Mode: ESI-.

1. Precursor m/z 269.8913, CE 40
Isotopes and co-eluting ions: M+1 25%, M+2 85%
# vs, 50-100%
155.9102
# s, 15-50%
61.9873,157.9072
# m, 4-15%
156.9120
Reads as inorganic or metal-containing ion. RT 5.6 min.

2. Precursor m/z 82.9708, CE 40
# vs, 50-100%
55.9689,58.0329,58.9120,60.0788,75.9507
Reads as inorganic or metal-containing ion. RT 5.5 min.

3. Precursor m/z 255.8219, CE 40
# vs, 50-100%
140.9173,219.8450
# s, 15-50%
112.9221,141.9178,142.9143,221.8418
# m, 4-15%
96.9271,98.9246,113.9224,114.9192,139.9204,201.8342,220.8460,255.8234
Reads as inorganic or metal-containing ion. RT 5.4 min.

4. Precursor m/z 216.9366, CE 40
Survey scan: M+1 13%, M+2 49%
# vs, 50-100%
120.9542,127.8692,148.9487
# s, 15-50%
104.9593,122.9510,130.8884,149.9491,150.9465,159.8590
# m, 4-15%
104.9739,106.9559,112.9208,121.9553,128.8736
Reads as inorganic or metal-containing ion. RT 5.5 min.

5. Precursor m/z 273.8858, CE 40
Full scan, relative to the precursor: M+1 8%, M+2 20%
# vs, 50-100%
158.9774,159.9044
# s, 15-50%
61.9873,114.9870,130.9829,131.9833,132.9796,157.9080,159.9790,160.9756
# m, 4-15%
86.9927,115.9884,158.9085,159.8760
Reads as inorganic or metal-containing ion. RT 5.6 min.

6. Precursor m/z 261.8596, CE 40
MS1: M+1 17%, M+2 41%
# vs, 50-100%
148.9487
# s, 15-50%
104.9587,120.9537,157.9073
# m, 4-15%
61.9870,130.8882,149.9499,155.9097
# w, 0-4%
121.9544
Reads as inorganic or metal-containing ion. RT 5.6 min.

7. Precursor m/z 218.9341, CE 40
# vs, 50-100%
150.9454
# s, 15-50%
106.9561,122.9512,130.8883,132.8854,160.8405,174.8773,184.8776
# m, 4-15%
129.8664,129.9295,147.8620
Reads as inorganic or metal-containing ion. RT 5.6 min.

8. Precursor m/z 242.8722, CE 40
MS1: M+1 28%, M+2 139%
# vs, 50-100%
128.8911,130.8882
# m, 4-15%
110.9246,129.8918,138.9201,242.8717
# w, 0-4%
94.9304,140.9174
Reads as inorganic or metal-containing ion. RT 5.6 min.

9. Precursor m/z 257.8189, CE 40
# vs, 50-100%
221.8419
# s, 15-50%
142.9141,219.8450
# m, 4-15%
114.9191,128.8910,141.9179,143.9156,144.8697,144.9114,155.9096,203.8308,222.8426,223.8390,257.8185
Reads as inorganic or metal-containing ion. RT 5.5 min.

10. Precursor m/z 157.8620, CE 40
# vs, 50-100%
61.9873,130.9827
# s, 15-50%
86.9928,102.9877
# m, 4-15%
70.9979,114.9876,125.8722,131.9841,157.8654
Reads as inorganic or metal-containing ion. The spectrum may be mixed. RT 5.6 min.

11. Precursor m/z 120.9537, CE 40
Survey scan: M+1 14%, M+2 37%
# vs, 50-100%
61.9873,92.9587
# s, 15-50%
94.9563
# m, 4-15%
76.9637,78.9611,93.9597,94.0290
Reads as inorganic or metal-containing ion. RT 5.5 min.

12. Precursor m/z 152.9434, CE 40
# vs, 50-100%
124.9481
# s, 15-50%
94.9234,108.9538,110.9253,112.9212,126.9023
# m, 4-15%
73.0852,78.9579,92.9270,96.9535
Reads as inorganic or metal-containing ion. RT 5.5 min.

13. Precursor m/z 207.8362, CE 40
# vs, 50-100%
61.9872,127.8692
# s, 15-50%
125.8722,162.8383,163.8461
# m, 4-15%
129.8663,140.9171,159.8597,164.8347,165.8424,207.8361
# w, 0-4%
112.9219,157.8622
Reads as inorganic or metal-containing ion. RT 5.5 min.

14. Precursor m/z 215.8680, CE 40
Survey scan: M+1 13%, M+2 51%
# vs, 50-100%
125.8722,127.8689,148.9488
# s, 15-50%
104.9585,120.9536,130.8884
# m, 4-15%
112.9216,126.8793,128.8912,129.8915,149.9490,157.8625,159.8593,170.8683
Reads as inorganic or metal-containing ion. RT 5.5 min.

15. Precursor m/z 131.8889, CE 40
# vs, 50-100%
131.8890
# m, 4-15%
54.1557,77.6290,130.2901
Reads as inorganic or metal-containing ion. A better scan would help confirm this. RT 5.6 min.

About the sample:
Sample origin: Homo sapiens
MS platform: Thermo Q Exactive HF-X Orbitrap
Preparation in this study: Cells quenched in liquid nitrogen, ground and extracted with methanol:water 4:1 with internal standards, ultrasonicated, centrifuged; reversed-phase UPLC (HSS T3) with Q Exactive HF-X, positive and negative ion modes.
Genotype: non-targeting control shRNA
Strain: SNU-668 Erastin-resistant
Method: negative ion mode
Material: gastric cancer cells
Sample: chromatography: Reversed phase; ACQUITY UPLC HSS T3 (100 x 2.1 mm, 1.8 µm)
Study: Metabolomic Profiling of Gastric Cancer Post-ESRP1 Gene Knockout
